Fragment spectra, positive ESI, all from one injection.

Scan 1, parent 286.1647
strong (>30%): 172.060 [C7H10NO4+] 144.065 [C6H10NO3+]
medium (5-30%): 215.069 126.055 [C6H8NO2+] 269.123 208.099 240.161 [C13H22NO3+] 209.108 128.071 [C6H10NO2+] 233.107 252.120 154.050 [C7H8NO3+] 243.063 270.128 70.067
weak (<5%): 153.019 [C7H5O4+] 206.080 [C11H12NO3+] 182.077
Result: Ion formula probably C14H24NO5+. (p = 0.75). Elutes at 3.2 min.

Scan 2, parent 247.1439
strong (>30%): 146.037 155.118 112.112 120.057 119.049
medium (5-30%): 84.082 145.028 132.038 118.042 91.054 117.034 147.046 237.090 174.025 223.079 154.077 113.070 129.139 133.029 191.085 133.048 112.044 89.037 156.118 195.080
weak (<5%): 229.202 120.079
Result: Candidate ion formulas, none certain: C14H19N2O2+ (score 0.73, explains 77%). If C14H19N2O2+: peaks explained: 155.118 C8H15N2O+, 145.028 C9H5O2+, 133.029 C8H5O2+, 119.049 C8H7O+, 117.034 C8H5O+, 113.070 C5H9N2O+, 112.112 C7H14N+, 91.054 C7H7+, 84.082 C5H10N+. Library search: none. Elutes at 3.5 min.

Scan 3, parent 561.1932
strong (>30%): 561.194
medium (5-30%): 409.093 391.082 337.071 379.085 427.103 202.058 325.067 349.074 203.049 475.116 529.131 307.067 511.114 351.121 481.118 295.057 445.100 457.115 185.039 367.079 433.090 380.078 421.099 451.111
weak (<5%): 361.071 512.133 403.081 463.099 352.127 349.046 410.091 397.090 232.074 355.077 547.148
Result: Ion formula probably C26H34NaO12+. The call may need more than this one scan. Elutes at 3.6 min.

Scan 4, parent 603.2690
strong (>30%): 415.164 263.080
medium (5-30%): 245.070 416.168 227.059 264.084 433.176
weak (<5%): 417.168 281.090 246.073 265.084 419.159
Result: Candidate ion formulas, none certain: C32H40N2NaO8+ (score 0.10, explains 100%). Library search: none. Elutes at 4.0 min.

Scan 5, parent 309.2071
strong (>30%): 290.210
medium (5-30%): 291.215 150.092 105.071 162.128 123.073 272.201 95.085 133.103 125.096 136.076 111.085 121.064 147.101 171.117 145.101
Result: Fragments with one fitting formula: 162.128 C11H16N+, 145.101 C11H13+, 105.071 C8H9+, 95.085 C7H11+. No confident formula. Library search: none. Elutes at 4.3 min.

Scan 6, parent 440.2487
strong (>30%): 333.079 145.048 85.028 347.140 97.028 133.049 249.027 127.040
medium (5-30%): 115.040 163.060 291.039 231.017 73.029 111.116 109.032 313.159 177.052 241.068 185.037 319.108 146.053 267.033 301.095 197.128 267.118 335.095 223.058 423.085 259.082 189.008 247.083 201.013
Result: Ion formula C19H38NO10+; adduct and structure open. Elutes at 4.3 min.

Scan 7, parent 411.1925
strong (>30%): 177.054 [C10H9O3+ feruloyl acylium] 147.044 [C9H7O2+ coumaroyl acylium] 145.029 [C9H5O2+]
medium (5-30%): 235.144 [C13H19N2O2+ (piece *NCCCCNC(=O)C=Cc1ccc(O)cc1)] 178.057 148.047
weak (<5%): 265.154 [C14H21N2O3+] 218.116 117.033 [C8H5O+] 119.048 149.058 146.030 408.284 409.277 248.128 207.100 89.108 179.064 236.149 259.079 249.128
Result: [M+H]+ of C23H26N2O5, probably COc1cc(C=CC(=O)NCCCCNC(=O)C=Cc2ccc(O)cc2)ccc1O. (p = 0.72). Elutes at 4.5 min.
Possible structures for C23H26N2O5 [M+H]+ (probability): 72% COc1cc(C=CC(=O)NCCCCNC(=O)C=Cc2ccc(O)cc2)ccc1O; 4% Coumaroyl feruloylputrescine, COc1cc(C=CC(=O)N(CCCCN)C(=O)C=Cc2ccc(O)cc2)ccc1O; 24% other

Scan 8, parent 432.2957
strong (>30%): 146.081 [C6H12NO3+]
medium (5-30%): 128.071 [C6H10NO2+] 432.298 [precursor] 167.070 [C9H11O3+] 318.193 [C15H28NO6+] 173.061 [C11H9O2+] 124.040 [C6H6NO2+] 205.084 217.086 [C13H13O3+] 246.171 [C12H24NO4+]
weak (<5%): 129.071 [C10H9+] 107.049 [C7H7O+] 190.060 87.046 187.082 118.085 147.086 155.108 300.184
Result: Ion formula probably C22H42NO7+. (p = 0.76). Elutes at 4.8 min.

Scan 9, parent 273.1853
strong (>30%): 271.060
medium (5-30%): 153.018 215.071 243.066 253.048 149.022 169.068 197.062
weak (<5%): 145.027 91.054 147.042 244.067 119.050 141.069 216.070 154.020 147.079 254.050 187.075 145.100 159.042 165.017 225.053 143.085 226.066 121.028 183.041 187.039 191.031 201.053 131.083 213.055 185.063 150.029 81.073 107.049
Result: Ion formula probably C18H25O2+. The call may need more than this one scan. Some main peaks are unassigned, so the spectrum may be mixed. Elutes at 4.9 min.

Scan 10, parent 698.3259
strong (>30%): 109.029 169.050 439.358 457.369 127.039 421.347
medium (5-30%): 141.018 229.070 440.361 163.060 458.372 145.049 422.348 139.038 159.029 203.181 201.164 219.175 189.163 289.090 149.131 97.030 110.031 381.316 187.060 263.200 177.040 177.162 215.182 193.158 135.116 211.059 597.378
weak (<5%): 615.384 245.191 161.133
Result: Fragments with one fitting formula: 127.039 C6H7O3+, 97.030 C5H5O2+. No confident formula. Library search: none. Elutes at 5.1 min.

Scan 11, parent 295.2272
strong (>30%): 151.112 [C10H15O+] 107.086 [C8H11+] 277.216 [C18H29O2+] 93.070 [C7H9+] 121.101 [C9H13+] 147.115 165.127 [C11H17O+] 133.101 [C10H13+] 125.097 [C8H13O+] 95.085 [C7H11+] 119.085 [C9H11+] 105.071 [C8H9+] 109.101 [C8H13+]
medium (5-30%): 81.070 [C6H9+] 179.143 [C12H19O+] 137.096 [C9H13O+] 79.054 [C6H7+] 91.054 [C7H7+] 163.112 [C11H15O+] 145.100 97.101 [C7H13+] 149.132 [C11H17+] 135.117 [C10H15+] 161.132 [C12H17+] 83.086 [C6H11+] 111.080 [C7H11O+] 117.069 [C9H9+] 139.110 109.064 [C7H9O+] 249.221 [C17H29O+] 159.119 131.086 [C10H11+] 95.050 [C6H7O+] 83.049 [C5H7O+] 153.128 [C10H17O+] 107.049 [C7H7O+]
Result: C18H31O3+; most likely C18H30O3 as [M+H]+. No structure assigned. (p = 0.94). Elutes at 5.2 min.

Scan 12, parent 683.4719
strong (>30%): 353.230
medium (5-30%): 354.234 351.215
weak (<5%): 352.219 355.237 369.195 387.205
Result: Ion formula probably C36H68NaO10+. (p = 0.52). Elutes at 5.2 min.

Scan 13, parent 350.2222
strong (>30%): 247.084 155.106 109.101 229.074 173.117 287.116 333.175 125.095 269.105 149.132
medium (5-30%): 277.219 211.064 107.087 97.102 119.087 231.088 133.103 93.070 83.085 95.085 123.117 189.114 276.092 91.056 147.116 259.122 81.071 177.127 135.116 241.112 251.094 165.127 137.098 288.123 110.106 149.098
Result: Fragments with one fitting formula: 149.132 C11H17+, 147.116 C11H15+, 123.117 C9H15+, 109.101 C8H13+, 97.102 C7H13+, 95.085 C7H11+, 93.070 C7H9+, 83.085 C6H11+. No confident formula. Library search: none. Elutes at 5.2 min.

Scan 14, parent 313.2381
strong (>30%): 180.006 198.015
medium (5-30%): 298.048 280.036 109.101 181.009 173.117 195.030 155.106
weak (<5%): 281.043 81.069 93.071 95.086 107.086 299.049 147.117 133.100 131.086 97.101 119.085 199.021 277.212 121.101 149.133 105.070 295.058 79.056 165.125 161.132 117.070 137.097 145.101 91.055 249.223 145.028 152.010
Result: Ion formula probably C18H33O4+. Another ion of the same compound would help confirm this. Some main peaks are unassigned, so the spectrum may be mixed. Elutes at 5.2 min.

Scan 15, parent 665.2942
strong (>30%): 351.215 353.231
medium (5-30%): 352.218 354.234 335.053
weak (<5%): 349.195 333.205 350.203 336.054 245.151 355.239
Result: Candidate ion formulas, none certain: C30H50O14P+ (score 0.27, explains 97%). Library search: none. Elutes at 5.3 min.

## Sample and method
Source given for the study: food metagenome
Mass spectrometer: maXis
Run details: material: Grain_mixtures_zoo_foods_soy_base; food description: High Cu herbivore pellet; extract: ethanol; method: C18 RP-UHPLC, positive mode LC-MS/MS, Bruker maXis Impact
Project: GFOP - Food - Plate22 grain complex
